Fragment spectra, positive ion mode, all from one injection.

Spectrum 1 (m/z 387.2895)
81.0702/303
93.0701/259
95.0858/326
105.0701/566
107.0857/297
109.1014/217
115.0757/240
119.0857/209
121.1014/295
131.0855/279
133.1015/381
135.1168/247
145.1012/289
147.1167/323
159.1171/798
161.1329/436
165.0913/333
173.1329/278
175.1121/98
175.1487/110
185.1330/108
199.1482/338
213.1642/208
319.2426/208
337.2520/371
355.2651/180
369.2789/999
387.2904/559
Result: Main product ions: 369.2789 C25H37O2+, 161.1329 C12H17+, 159.1171 C12H15+, 105.0701 C8H9+. Likely COC(=O)CCC(C)C1CCC2C3C(O)C(O)C4CC(O)CCC4(C)C3CCC12C or a close isomer (C25H42O5, [M+H-2H2O]+). Class: Steroids and steroid derivatives. Estimated probability 0.82. Eluted at 375 s.
Possible structures (probability): COC(=O)CCC(C)C1CCC2C3C(O)C(O)C4CC(O)CCC4(C)C3CCC12C as [M+H-2H2O]+ 11%; COC(=O)CCC(C)C1CCC2C3C(O)CC4(O)CC(O)CCC4(C)C3CCC12C as [M+H-2H2O]+ 8%; COC(=O)CCC(C)C1CCC2C3CC(=O)C4CC(O)CCC4(C)C3CCC12C as [M+H-H2O]+ 4%; other 77%

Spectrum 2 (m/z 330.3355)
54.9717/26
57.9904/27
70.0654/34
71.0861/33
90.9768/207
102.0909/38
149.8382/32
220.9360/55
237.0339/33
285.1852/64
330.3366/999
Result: Composition C20H44NO2+; not identified further. This scan alone may not settle the call. Eluted at 379 s.

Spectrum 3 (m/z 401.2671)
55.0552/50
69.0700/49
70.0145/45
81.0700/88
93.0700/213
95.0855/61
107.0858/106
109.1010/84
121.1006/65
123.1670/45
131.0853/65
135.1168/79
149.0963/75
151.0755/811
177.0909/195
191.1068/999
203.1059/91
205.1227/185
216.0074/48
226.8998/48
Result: Assigned ions: 191.1068 C12H15O2+, 151.0755 C9H11O2+, 93.0700 C7H9+. Tentatively 11'-carboxy-gamma-tocotrienol, CC(=CCCC1(C)CCc2cc(O)c(C)c(C)c2O1)CCC=C(C)CCC(=O)O (C25H36O4, [M+H]+). Class: Prenol lipids. Estimated probability 0.55. Eluted at 380 s.
Possible structures for C25H36O4 [M+H]+ (probability): 11'-carboxy-gamma-tocotrienol, CC(=CCCC1(C)CCc2cc(O)c(C)c(C)c2O1)CCC=C(C)CCC(=O)O 55%; other 45%

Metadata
Source: Rattus norvegicus
Mass spectrometer: Q Exactive
Preparation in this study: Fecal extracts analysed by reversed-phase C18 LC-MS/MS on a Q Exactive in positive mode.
Run details: treatment: prebiotic diet; setting: chronic disruption of rhythms; material: feces
Data set: ONR Primary - Rat - fecal
